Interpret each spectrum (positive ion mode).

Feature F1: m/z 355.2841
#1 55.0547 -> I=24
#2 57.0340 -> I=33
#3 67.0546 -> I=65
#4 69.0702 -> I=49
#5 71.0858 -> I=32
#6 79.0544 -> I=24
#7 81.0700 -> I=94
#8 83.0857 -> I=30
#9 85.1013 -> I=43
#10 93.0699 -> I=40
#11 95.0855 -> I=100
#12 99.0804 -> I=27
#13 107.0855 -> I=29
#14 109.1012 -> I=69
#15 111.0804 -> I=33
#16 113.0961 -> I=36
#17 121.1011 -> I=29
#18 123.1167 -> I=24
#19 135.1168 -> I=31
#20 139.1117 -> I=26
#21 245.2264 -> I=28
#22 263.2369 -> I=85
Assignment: Ion C21H39O4+, likely [M+H]+ of C21H38O4; structure open. RT 4.4 min.
Peak assignments: 55.0547 = C4H7+; 57.0340 = C3H5O+; 67.0546 = C5H7+; 69.0702 = C5H9+; 71.0858 = C5H11+; 79.0544 = C6H7+; 81.0700 = C6H9+; 83.0857 = C6H11+; 85.1013 = C6H13+; 93.0699 = C7H9+; 95.0855 = C7H11+; 99.0804 = C6H11O+; 107.0855 = C8H11+; 109.1012 = C8H13+; 111.0804 = C7H11O+; 113.0961 = C7H13O+; 123.1167 = C9H15+; 135.1168 = C10H15+; 139.1117 = C9H15O+; 245.2264 = C18H29+; 263.2369 = C18H31O+ loss of C3H8O3

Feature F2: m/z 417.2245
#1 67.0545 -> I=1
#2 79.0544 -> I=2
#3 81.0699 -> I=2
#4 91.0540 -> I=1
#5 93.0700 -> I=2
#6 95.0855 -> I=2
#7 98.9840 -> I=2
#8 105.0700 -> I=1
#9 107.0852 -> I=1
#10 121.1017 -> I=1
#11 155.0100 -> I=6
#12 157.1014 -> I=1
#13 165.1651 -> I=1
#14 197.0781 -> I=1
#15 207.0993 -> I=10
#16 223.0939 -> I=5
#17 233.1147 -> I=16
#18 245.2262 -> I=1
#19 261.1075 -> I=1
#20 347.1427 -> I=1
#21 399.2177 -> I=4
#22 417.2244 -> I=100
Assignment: Best ion formula, uncertain: C22H34NaO6+. RT 4.5 min.
Peak assignments: 67.0545 = C5H7+; 79.0544 = C6H7+; 81.0699 = C6H9+; 91.0540 = C7H7+; 93.0700 = C7H9+; 95.0855 = C7H11+; 105.0700 = C8H9+; 107.0852 = C8H11+; 157.1014 = C12H13+; 197.0781 = C8H14NaO4+; 207.0993 = C10H16NaO3+; 223.0939 = C10H16NaO4+; 233.1147 = C12H18NaO3+; 245.2262 = C18H29+; 417.2244 = precursor

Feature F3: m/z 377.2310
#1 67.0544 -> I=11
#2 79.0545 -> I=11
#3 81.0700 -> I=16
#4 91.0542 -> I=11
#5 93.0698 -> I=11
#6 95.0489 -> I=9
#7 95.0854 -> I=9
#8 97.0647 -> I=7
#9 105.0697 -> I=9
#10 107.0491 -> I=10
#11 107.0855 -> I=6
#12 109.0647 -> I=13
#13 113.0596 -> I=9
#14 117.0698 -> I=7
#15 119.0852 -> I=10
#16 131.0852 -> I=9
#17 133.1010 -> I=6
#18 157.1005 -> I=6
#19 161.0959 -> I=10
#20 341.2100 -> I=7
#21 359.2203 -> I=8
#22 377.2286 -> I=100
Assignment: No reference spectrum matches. No confident formula. Losses from the precursor: H2O to 359.2203, 2 H2O to 341.2100. Fragments with one fitting formula: 133.1010 C10H13+, 131.0852 C10H11+, 119.0852 C9H11+, 117.0698 C9H9+, 113.0596 C6H9O2+, 109.0647 C7H9O+, 107.0855 C8H11+, 107.0491 C7H7O+, 105.0697 C8H9+, 97.0647 C6H9O+, 95.0854 C7H11+, 95.0489 C6H7O+, 93.0698 C7H9+, 91.0542 C7H7+, 81.0700 C6H9+, 79.0545 C6H7+, 67.0544 C5H7+. Commonly read as 91.0542 (benzyl or tropylium), though other structures fit. RT 4.7 min.

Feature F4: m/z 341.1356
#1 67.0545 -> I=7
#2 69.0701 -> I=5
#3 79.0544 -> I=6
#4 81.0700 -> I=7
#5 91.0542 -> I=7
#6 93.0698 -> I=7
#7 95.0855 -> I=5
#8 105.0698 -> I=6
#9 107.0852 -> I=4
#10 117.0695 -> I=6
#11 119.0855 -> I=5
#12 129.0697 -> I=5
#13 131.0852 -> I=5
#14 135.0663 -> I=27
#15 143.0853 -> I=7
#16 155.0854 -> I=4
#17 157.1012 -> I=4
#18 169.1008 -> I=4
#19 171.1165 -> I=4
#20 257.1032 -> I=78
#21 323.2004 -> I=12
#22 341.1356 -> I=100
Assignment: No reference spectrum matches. Candidate ion formulas, none certain: C16H17N6O3+ (score 0.38, explains 94%). Fragments with one fitting formula: 171.1165 C13H15+, 157.1012 C12H13+, 155.0854 C12H11+, 143.0853 C11H11+, 135.0663 C6H7N4+, 131.0852 C10H11+, 129.0697 C10H9+, 119.0855 C9H11+, 117.0695 C9H9+, 107.0852 C8H11+, 105.0698 C8H9+, 95.0855 C7H11+, 93.0698 C7H9+, 91.0542 C7H7+, 81.0700 C6H9+, 79.0544 C6H7+, 69.0701 C5H9+, 67.0545 C5H7+. RT 4.7 min.

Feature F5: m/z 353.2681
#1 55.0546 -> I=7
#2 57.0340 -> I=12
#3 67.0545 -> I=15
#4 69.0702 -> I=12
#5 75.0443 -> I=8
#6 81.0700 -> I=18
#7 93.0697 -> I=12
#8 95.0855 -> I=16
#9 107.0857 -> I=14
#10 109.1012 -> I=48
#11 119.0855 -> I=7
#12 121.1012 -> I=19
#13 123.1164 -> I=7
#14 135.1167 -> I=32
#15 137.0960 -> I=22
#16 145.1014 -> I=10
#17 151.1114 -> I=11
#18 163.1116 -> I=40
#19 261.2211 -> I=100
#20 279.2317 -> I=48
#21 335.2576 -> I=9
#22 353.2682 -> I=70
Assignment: Tentatively the lipid MG 18:3 (C21H36O4, [M+H]+). RT 4.6 min.
Peak assignments: 55.0546 = C4H7+; 57.0340 = C3H5O+; 67.0545 = C5H7+; 69.0702 = C5H9+; 75.0443 = C3H7O2+; 81.0700 = C6H9+; 93.0697 = C7H9+; 95.0855 = C7H11+; 107.0857 = C8H11+; 109.1012 = C8H13+; 119.0855 = C9H11+; 123.1164 = C9H15+; 135.1167 = C10H15+; 137.0960 = C9H13O+; 145.1014 = C11H13+; 151.1114 = C10H15O+; 163.1116 = C11H15O+; 261.2211 = C18H29O+ loss of C3H8O3; 279.2317 = C18H31O2+ loss of C3H6O2; 335.2576 = C21H35O3+ loss of H2O; 353.2682 = precursor

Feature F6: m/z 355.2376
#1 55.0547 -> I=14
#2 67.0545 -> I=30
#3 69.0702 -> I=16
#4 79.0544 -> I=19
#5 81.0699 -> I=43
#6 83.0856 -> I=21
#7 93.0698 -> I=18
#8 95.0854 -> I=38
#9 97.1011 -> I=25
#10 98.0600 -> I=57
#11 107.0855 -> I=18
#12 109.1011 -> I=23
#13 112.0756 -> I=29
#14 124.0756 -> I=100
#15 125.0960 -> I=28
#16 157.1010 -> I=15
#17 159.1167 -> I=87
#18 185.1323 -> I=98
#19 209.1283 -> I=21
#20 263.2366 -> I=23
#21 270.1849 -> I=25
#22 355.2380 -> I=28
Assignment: Best ion formula, uncertain: C22H31N2O2+. A better scan would help confirm this. RT 4.9 min.
Peak assignments: 55.0547 = C4H7+; 67.0545 = C5H7+; 69.0702 = C5H9+; 79.0544 = C6H7+; 81.0699 = C6H9+; 83.0856 = C6H11+; 93.0698 = C7H9+; 95.0854 = C7H11+; 97.1011 = C7H13+; 98.0600 = C5H8NO+; 107.0855 = C8H11+; 109.1011 = C8H13+; 112.0756 = C6H10NO+; 124.0756 = C7H10NO+; 125.0960 = C8H13O+; 157.1010 = C12H13+; 159.1167 = C12H15+; 185.1323 = C14H17+; 209.1283 = C11H17N2O2+; 270.1849 = C18H24NO+ loss of C4H7NO; 355.2380 = precursor

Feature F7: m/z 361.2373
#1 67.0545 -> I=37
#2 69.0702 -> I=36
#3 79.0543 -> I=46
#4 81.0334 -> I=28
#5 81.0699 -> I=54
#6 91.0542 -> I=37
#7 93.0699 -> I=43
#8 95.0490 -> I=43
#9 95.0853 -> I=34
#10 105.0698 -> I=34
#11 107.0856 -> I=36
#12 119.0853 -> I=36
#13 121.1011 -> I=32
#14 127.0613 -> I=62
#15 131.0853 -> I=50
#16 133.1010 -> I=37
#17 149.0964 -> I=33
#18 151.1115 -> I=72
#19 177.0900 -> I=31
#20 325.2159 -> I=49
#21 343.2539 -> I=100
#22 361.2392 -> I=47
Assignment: Best ion formula, uncertain: C22H33O4+. RT 4.7 min.
Peak assignments: 67.0545 = C5H7+; 69.0702 = C5H9+; 79.0543 = C6H7+; 81.0334 = C5H5O+; 81.0699 = C6H9+; 91.0542 = C7H7+; 93.0699 = C7H9+; 95.0490 = C6H7O+; 95.0853 = C7H11+; 105.0698 = C8H9+; 107.0856 = C8H11+; 119.0853 = C9H11+; 131.0853 = C10H11+; 133.1010 = C10H13+; 149.0964 = C10H13O+; 151.1115 = C10H15O+; 177.0900 = C11H13O2+; 325.2159 = C22H29O2+ loss of 2 H2O; 361.2392 = precursor

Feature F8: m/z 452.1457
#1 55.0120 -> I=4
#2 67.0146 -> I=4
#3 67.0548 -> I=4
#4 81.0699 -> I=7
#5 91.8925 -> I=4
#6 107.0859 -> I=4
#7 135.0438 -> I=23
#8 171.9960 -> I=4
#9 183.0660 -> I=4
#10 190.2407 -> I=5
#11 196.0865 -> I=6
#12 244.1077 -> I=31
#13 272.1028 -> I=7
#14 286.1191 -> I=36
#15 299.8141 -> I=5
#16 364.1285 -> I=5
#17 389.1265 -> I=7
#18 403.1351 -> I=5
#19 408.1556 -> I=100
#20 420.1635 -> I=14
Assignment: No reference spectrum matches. Candidate ion formulas, none certain: C18H27N3NaO7S+ (score 0.10, explains 72%). Losses from the precursor: CO2 to 408.1556. Fragments with one fitting formula: 81.0699 C6H9+. RT 4.4 min.

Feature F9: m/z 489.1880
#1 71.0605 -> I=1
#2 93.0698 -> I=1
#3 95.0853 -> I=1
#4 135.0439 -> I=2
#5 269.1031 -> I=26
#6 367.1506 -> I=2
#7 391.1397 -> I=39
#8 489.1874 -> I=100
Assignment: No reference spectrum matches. No confident formula. RT 4.9 min.

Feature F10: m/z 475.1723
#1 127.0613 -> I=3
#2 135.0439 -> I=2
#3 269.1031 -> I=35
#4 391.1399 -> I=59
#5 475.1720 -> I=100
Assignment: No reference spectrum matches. No confident formula. RT 4.6 min.

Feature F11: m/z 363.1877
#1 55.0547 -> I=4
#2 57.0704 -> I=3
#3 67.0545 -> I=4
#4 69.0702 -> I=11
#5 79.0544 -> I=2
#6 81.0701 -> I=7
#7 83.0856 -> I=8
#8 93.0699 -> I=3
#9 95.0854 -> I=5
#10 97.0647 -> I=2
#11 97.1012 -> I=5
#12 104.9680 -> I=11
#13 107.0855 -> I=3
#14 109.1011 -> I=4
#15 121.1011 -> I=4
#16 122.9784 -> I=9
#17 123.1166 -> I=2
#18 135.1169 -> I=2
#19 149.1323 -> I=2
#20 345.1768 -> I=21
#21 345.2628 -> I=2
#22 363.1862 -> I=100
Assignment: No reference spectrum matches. No confident formula. Losses from the precursor: H2O to 345.1768. Fragments with one fitting formula: 149.1323 C11H17+, 135.1169 C10H15+, 123.1166 C9H15+, 109.1011 C8H13+, 107.0855 C8H11+, 97.1012 C7H13+, 97.0647 C6H9O+, 95.0854 C7H11+, 93.0699 C7H9+, 83.0856 C6H11+, 81.0701 C6H9+, 79.0544 C6H7+, 69.0702 C5H9+, 67.0545 C5H7+. RT 4.8 min.

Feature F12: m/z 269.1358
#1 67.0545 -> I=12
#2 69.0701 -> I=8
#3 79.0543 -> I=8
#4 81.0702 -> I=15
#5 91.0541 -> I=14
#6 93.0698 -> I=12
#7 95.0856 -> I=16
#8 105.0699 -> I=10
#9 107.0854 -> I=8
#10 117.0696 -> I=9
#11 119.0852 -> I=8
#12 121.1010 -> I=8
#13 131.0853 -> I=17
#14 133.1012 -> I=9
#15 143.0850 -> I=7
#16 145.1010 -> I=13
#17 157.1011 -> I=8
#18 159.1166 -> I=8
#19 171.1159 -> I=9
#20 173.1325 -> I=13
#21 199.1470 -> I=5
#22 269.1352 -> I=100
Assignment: Best ion formula, uncertain: C12H22NaO5+. This spectrum alone may not be enough to confirm it. RT 5.2 min.
Peak assignments: 67.0545 = C5H7+; 69.0701 = C5H9+; 79.0543 = C6H7+; 81.0702 = C6H9+; 91.0541 = C7H7+; 93.0698 = C7H9+; 95.0856 = C7H11+; 105.0699 = C8H9+; 107.0854 = C8H11+; 117.0696 = C9H9+; 119.0852 = C9H11+; 131.0853 = C10H11+; 133.1012 = C10H13+; 143.0850 = C11H11+; 145.1010 = C11H13+; 269.1352 = precursor

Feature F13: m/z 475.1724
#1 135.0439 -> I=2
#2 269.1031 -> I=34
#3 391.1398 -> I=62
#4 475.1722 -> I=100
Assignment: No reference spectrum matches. No confident formula. RT 5.0 min.

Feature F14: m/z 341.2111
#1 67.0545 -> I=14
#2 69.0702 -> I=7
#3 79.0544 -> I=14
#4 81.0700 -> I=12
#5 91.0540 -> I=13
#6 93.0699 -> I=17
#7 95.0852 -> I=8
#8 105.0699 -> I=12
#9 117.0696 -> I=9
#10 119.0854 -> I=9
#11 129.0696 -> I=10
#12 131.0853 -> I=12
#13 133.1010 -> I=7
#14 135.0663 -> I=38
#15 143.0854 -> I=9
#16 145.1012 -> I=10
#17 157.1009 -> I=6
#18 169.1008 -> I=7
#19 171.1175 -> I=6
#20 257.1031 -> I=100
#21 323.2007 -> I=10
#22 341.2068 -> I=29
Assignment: Composition C22H29O3+; not identified further. RT 4.7 min.

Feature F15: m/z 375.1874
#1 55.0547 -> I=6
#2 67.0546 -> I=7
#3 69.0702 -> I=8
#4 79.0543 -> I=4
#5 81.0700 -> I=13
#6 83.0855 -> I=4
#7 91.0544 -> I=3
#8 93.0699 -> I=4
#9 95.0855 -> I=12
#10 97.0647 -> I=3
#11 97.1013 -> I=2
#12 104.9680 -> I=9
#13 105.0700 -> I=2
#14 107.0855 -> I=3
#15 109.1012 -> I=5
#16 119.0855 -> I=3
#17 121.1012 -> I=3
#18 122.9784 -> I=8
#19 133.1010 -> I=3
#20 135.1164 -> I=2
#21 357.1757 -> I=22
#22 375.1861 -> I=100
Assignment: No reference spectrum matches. Candidate ion formulas, none certain: C24H24FN2O+ (score 0.60, explains 83%); C15H27N4O7+ (score 0.40, explains 83%). Top candidate: [M+H]+ of C24H23FN2O. Assuming C24H24FN2O+: main product ions: 357.1757 C24H22FN2+, 135.1164 C10H15+, 133.1010 C10H13+, 119.0855 C9H11+, 109.1012 C8H13+, 107.0855 C8H11+, 97.1013 C7H13+, 97.0647 C6H9O+, 95.0855 C7H11+, 93.0699 C7H9+, 83.0855 C6H11+, 81.0700 C6H9+, 69.0702 C5H9+, 67.0546 C5H7+, 55.0547 C4H7+. Losses from the precursor: H2O to 357.1757. RT 4.9 min.

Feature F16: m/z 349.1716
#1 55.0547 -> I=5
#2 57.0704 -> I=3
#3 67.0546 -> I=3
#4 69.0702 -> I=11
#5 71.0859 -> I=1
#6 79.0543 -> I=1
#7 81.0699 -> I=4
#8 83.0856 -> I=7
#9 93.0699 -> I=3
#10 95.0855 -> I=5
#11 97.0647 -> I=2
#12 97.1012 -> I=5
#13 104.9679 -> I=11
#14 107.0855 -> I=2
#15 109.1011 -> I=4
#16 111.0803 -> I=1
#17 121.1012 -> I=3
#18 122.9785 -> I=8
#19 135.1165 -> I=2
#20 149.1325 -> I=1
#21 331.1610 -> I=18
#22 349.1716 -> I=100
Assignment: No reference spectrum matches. No confident formula. Losses from the precursor: H2O to 331.1610. Fragments with one fitting formula: 149.1325 C11H17+, 135.1165 C10H15+, 111.0803 C7H11O+, 109.1011 C8H13+, 107.0855 C8H11+, 97.1012 C7H13+, 97.0647 C6H9O+, 95.0855 C7H11+, 93.0699 C7H9+, 83.0856 C6H11+, 81.0699 C6H9+, 79.0543 C6H7+, 71.0859 C5H11+, 69.0702 C5H9+, 67.0546 C5H7+. RT 4.5 min.

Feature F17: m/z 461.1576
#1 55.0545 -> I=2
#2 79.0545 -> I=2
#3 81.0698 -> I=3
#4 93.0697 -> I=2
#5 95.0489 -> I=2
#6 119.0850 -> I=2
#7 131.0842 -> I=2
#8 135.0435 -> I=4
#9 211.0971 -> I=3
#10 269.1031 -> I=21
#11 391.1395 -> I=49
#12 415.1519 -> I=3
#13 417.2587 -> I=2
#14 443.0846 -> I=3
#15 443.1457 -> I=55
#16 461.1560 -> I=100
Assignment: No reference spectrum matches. No confident formula. RT 4.5 min.

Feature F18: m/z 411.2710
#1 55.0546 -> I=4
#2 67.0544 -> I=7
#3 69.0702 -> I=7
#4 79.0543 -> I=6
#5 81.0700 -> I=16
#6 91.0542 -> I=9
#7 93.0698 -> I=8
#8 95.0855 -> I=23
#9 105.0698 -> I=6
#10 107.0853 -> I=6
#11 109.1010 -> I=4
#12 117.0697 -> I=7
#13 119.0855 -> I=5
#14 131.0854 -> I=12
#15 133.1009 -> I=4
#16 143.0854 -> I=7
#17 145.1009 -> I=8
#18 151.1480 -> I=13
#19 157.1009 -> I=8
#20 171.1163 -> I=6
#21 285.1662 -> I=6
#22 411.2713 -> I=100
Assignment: Best ion formula, uncertain: C21H40NaO6+. Another ion of the same compound would help confirm this. RT 5.2 min.
Peak assignments: 55.0546 = C4H7+; 67.0544 = C5H7+; 69.0702 = C5H9+; 79.0543 = C6H7+; 81.0700 = C6H9+; 91.0542 = C7H7+; 93.0698 = C7H9+; 95.0855 = C7H11+; 105.0698 = C8H9+; 107.0853 = C8H11+; 109.1010 = C8H13+; 117.0697 = C9H9+; 119.0855 = C9H11+; 131.0854 = C10H11+; 133.1009 = C10H13+; 143.0854 = C11H11+; 145.1009 = C11H13+; 151.1480 = C11H19+; 157.1009 = C12H13+; 171.1163 = C13H15+; 285.1662 = C13H26NaO5+; 411.2713 = precursor

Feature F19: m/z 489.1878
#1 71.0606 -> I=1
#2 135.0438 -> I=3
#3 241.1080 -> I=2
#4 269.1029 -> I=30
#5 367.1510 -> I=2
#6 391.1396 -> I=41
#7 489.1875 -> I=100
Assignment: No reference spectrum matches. No confident formula. RT 4.5 min.

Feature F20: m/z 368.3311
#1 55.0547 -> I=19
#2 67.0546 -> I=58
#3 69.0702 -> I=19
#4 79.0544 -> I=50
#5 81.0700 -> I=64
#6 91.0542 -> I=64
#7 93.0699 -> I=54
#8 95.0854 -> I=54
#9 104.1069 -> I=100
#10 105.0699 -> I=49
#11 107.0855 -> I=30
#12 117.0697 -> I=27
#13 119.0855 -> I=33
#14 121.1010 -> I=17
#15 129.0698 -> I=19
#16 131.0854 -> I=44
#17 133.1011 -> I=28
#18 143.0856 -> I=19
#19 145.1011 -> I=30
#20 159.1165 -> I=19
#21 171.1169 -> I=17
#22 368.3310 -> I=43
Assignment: Best ion formula, uncertain: C26H42N+. RT 5.1 min.
Peak assignments: 55.0547 = C4H7+; 67.0546 = C5H7+; 69.0702 = C5H9+; 79.0544 = C6H7+; 81.0700 = C6H9+; 91.0542 = C7H7+; 93.0699 = C7H9+; 95.0854 = C7H11+; 105.0699 = C8H9+; 107.0855 = C8H11+; 117.0697 = C9H9+; 119.0855 = C9H11+; 129.0698 = C10H9+; 131.0854 = C10H11+; 133.1011 = C10H13+; 143.0856 = C11H11+; 145.1011 = C11H13+; 159.1165 = C12H15+; 171.1169 = C13H15+; 368.3310 = precursor
Ranked candidates for C26H41N [M+H]+: CCC=CCC=CCC=CCC=CCC=CCC=CCC=CCCCCN (in silico), p=0.19; something else, p=0.81

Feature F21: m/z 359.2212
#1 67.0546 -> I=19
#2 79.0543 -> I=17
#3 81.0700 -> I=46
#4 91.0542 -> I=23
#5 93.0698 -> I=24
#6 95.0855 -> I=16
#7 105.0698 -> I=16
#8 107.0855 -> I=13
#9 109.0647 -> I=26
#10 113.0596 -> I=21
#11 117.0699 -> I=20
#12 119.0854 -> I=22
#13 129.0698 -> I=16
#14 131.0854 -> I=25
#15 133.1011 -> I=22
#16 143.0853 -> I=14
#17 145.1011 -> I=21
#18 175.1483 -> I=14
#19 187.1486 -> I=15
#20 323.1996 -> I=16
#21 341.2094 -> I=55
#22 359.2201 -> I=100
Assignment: Ion C22H31O4+, likely [M+H]+ of C22H30O4; structure open. RT 5.2 min.
Peak assignments: 67.0546 = C5H7+; 79.0543 = C6H7+; 81.0700 = C6H9+; 91.0542 = C7H7+; 93.0698 = C7H9+; 95.0855 = C7H11+; 105.0698 = C8H9+; 107.0855 = C8H11+; 109.0647 = C7H9O+; 113.0596 = C6H9O2+; 117.0699 = C9H9+; 119.0854 = C9H11+; 129.0698 = C10H9+; 131.0854 = C10H11+; 133.1011 = C10H13+; 143.0853 = C11H11+; 145.1011 = C11H13+; 175.1483 = C13H19+; 187.1486 = C14H19+; 323.1996 = C22H27O2+ loss of 2 H2O; 359.2201 = precursor
Ranked candidates for C22H30O4 [M+H]+: Canrenoic acid, CC12CCC(=O)C=C1C=CC1C2CCC2(C)C1CCC2(O)CCC(=O)O, p=0.19; something else, p=0.81

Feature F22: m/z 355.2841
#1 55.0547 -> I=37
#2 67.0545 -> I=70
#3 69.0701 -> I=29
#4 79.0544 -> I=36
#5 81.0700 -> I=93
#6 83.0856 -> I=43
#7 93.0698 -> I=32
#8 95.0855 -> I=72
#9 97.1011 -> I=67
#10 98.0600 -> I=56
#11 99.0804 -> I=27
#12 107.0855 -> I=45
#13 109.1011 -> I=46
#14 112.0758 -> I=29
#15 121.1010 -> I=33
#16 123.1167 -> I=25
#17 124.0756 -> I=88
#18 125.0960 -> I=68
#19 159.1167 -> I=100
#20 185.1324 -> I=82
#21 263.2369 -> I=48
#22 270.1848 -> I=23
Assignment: Ion C21H39O4+, likely [M+H]+ of C21H38O4; structure open. RT 4.9 min.
Peak assignments: 55.0547 = C4H7+; 67.0545 = C5H7+; 69.0701 = C5H9+; 79.0544 = C6H7+; 81.0700 = C6H9+; 83.0856 = C6H11+; 93.0698 = C7H9+; 95.0855 = C7H11+; 97.1011 = C7H13+; 99.0804 = C6H11O+; 107.0855 = C8H11+; 109.1011 = C8H13+; 123.1167 = C9H15+; 125.0960 = C8H13O+; 159.1167 = C12H15+; 185.1324 = C14H17+; 263.2369 = C18H31O+ loss of C3H8O3

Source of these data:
Source given for the study: environmental samples
Mass spectrometer: Q Exactive
Method: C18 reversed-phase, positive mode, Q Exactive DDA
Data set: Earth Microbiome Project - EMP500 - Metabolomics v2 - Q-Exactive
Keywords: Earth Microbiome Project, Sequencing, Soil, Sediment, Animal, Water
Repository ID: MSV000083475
